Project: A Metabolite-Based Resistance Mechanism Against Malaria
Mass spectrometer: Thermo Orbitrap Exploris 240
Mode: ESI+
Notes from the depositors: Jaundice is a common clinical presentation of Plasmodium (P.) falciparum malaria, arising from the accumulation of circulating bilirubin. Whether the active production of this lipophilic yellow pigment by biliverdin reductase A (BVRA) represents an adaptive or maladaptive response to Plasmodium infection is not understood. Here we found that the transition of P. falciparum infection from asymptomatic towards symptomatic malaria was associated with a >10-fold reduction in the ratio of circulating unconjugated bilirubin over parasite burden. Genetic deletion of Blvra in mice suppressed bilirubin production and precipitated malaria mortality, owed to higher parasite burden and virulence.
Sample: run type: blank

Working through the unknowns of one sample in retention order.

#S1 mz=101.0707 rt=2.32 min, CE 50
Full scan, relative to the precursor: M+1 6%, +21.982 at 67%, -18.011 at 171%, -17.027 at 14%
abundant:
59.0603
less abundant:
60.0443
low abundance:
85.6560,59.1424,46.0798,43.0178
Neutral losses: C2H2O to 59.0603. Main product ions: 60.0443 C2H6NO+, 59.0603 C2H7N2+. Likely formula C4H8N2O ([M+H]+, ion C4H9N2O+).

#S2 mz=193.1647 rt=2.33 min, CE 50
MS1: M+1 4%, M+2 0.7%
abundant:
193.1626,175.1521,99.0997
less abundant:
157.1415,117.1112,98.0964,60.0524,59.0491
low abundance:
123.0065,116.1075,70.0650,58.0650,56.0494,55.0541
Formula: undetermined. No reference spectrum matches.

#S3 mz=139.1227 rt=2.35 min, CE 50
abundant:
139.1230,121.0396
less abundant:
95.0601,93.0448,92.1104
The ion is C8H15N2+. Another ion of the same compound would help confirm this. The spectrum may be mixed.

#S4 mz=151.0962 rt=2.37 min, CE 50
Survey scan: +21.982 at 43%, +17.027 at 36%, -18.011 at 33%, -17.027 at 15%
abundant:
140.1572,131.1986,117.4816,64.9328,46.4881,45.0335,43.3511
The ion is C6H15O4+. Much of the strong signal is not assigned to this ion.

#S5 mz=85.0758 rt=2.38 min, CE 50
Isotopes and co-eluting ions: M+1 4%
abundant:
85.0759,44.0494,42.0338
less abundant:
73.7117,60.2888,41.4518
Fragments: 44.0494 C2H6N+, 42.0338 C2H4N+. The ion is C4H9N2+.

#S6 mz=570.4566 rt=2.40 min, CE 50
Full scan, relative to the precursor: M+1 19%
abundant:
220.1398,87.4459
Best ion formula, uncertain: C29H64NO9+. This scan alone may not settle the call. Much of the strong signal is not assigned to this ion.

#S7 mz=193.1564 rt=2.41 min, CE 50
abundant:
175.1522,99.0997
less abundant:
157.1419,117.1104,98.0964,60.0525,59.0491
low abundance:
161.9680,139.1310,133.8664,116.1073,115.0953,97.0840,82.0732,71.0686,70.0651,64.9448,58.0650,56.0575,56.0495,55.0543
Formula: undetermined. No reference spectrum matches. The spectrum may be mixed.

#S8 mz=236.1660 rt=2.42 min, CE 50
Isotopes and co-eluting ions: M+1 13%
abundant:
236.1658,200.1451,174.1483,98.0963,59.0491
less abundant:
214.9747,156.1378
Neutral losses: 2 H2O to 200.1451. Formula: undetermined. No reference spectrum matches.

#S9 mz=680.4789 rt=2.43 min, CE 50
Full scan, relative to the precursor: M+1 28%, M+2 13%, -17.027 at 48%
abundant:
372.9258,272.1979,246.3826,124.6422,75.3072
Best ion formula, uncertain: C42H67NO4P+. Another ion of the same compound would help confirm this. Much of the strong signal is not assigned to this ion.

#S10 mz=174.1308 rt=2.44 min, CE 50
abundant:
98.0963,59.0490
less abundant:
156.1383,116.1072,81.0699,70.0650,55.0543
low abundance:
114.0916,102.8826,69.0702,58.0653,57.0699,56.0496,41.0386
Fragments: 98.0963 C6H12N+, 55.0543 C4H7+. Best ion formula, uncertain: C9H20NS+. The spectrum may be mixed.

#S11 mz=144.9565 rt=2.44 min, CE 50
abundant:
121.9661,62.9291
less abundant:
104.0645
Likely inorganic or metal-containing ion. This scan alone may not settle the call. The spectrum may be mixed.

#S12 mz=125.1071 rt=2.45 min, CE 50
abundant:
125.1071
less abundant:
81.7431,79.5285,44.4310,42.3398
The ion is C7H13N2+. Another ion of the same compound would help confirm this. The spectrum may be mixed.

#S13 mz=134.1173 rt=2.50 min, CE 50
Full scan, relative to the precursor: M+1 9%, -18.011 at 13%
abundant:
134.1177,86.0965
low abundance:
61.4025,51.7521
The ion is C6H16NO2+. This scan alone may not settle the call.

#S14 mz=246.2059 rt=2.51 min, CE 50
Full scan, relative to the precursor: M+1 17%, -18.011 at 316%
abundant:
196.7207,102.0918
Best ion formula, uncertain: C13H28NO3+. This scan alone may not settle the call.

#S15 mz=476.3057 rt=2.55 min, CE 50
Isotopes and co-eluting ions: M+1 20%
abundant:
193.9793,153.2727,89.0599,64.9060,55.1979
Best ion formula, uncertain: C20H46NO11+. This scan alone may not settle the call. Much of the strong signal is not assigned to this ion.

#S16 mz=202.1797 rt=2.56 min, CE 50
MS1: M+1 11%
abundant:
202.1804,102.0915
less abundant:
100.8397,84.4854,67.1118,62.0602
Fragments: 102.0915 C5H12NO+, 62.0602 C2H8NO+. [M+H]+ of C11H23NO2; best candidate, uncertain: 4-Hydroxy-1-(2-hydroxyethyl)-2,2,6,6-tetramethylpiperidine, CC1(C)CC(O)CC(C)(C)N1CCO.
Chance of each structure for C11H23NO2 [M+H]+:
  4-Hydroxy-1-(2-hydroxyethyl)-2,2,6,6-tetramethylpiperidine, CC1(C)CC(O)CC(C)(C)N1CCO: 0.57
  something else: 0.43

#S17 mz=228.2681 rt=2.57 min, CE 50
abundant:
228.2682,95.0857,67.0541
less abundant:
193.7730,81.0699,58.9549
Best ion formula, uncertain: C15H34N+. The spectrum may be mixed.

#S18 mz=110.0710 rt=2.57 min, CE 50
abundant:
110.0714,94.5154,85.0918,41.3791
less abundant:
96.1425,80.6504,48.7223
The ion is C5H8N3+. This scan alone may not settle the call. Much of the strong signal is not assigned to this ion.

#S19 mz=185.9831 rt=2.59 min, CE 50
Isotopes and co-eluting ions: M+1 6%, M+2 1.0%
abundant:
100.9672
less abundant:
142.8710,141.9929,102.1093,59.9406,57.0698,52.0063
Likely inorganic or metal-containing ion.

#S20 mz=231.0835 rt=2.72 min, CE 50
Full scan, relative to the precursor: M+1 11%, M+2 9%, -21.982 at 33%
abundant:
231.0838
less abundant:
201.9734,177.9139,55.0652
The ion is C8H16NaO6+. Another ion of the same compound would help confirm this.

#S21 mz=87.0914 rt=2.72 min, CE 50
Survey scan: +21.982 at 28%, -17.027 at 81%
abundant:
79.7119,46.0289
The ion is C4H11N2+. This scan alone may not settle the call. Much of the strong signal is not assigned to this ion.

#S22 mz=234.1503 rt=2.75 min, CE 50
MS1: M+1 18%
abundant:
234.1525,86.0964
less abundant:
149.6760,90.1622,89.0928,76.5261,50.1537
Best ion formula, uncertain: C11H22NO4+. What was isolated is the M+2 isotope of that ion.
